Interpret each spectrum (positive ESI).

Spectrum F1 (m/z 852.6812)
very strong: [184.014]
medium: [792.601 [C47H85O7P+•],793.597]
weak: [669.674]
Which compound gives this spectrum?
Tentative composition C50H95NO7P+. This scan alone may not settle the call. Elutes at 23.3 min.

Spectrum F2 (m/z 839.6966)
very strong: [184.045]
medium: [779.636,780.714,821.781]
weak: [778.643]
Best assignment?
Tentative composition C49H96N2O6P+. This scan alone may not settle the call. Elutes at 23.3 min.

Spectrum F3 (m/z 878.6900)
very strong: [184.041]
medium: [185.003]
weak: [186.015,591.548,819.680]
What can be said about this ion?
Tentative composition C52H95NO7P+. The selected precursor is its M+2 isotope peak. Elutes at 23.0 min.

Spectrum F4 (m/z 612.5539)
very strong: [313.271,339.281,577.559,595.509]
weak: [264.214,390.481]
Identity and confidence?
Tentative composition C37H74NO5+. Much of the strong signal is not assigned to this ion. Elutes at 23.3 min.

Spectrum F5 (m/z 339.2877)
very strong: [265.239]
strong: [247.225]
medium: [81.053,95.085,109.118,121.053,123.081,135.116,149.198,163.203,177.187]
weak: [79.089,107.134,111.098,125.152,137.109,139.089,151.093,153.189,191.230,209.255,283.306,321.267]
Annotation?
Composition C21H39O3+; not identified further. This scan alone may not settle the call. Much of the strong signal is not assigned to this ion. Elutes at 23.3 min.

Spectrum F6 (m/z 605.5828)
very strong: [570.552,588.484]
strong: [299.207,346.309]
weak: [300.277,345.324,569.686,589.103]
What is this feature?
Reads as inorganic or metal-containing ion. This scan alone may not settle the call. Elutes at 22.6 min.

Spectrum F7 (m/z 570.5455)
very strong: [570.547 [C35H72NO4+ precursor]]
strong: [95.085 [C7H11+]]
medium: [97.101 [C7H13+],109.101 [C8H13+],121.101 [C9H13+],123.117 [C9H15+],135.117 [C10H15+],149.132 [C11H17+],225.221 [C15H29O+],254.286,272.296]
weak: [93.069 [C7H9+],96.092,98.104,102.133,103.139,107.085 [C8H11+],110.108,111.080 [C7H11O+],111.117 [C8H15+],112.119,115.138,125.096,125.133 [C9H17+],137.132 [C10H17+],139.112 [C9H15O+],144.176,151.148 [C11H19+],153.127 [C10H17O+],158.192,163.148 [C12H19+],172.207,207.210 [C15H27+],226.225,273.300,299.257 [C18H35O3+]]
What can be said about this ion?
Tentative composition C35H72NO4+. This scan alone may not settle the call. Elutes at 22.6 min.

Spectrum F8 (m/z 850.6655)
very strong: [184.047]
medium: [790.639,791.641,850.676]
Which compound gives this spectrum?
Tentative composition C50H93NO7P+. This scan alone may not settle the call. Elutes at 23.0 min.

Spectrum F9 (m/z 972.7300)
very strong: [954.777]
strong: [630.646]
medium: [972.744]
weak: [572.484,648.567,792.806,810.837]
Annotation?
Tentative composition C54H102NO13+. This scan alone may not settle the call. Much of the strong signal is not assigned to this ion. Elutes at 23.0 min.

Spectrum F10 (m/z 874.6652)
very strong: [814.647 [C50H89NO5P+ (C2H4O2 lost)]]
strong: [815.628 [C50H88O6P+ (C2H5NO lost)]]
medium: [184.057]
weak: [526.340,813.785,874.664 [C52H93NO7P+ precursor]]
What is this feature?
A weak lead: PC O-44:7, C52H92NO7P, [M+H]+. This scan alone may not settle the call. Elutes at 22.8 min.

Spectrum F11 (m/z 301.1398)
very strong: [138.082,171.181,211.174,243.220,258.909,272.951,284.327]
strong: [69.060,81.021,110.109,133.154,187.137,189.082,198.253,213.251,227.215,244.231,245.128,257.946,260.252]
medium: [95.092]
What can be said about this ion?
Tentative composition C16H22NaO4+. This scan alone may not settle the call. Elutes at 22.8 min.

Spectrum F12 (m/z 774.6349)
very strong: [184.036 [C4H11NO5P+]]
weak: [185.028]
What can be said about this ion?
Likely the lipid PC O-36:1 (C44H88NO7P, [M+H]+). Elutes at 22.9 min.

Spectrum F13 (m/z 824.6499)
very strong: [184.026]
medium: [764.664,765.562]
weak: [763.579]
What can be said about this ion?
Tentative composition C48H91NO7P+. Elutes at 22.9 min.

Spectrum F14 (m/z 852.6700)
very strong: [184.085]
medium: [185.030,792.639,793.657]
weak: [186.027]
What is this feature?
Tentative composition C50H93NO7P+. The selected precursor is its M+2 isotope peak. Elutes at 22.8 min.

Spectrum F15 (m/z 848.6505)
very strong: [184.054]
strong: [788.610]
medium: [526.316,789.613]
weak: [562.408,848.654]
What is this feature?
Tentative composition C50H91NO7P+. This scan alone may not settle the call. Much of the strong signal is not assigned to this ion. Elutes at 22.6 min.

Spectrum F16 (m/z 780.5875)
very strong: [392.278 [C23H38NO4+]]
strong: [389.308 [C28H39N+•]]
medium: [762.608]
weak: [639.567 [C43H75O3+]]
Which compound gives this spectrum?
Tentative composition C45H83NO7P+. Class: Glycerophospholipids. Elutes at 22.7 min.

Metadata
Organism or sample type: Homo sapiens
MS platform: LTQ Velos ETD
Material: blood plasma
Method: LC-MS/MS lipidomics positive mode
Clinical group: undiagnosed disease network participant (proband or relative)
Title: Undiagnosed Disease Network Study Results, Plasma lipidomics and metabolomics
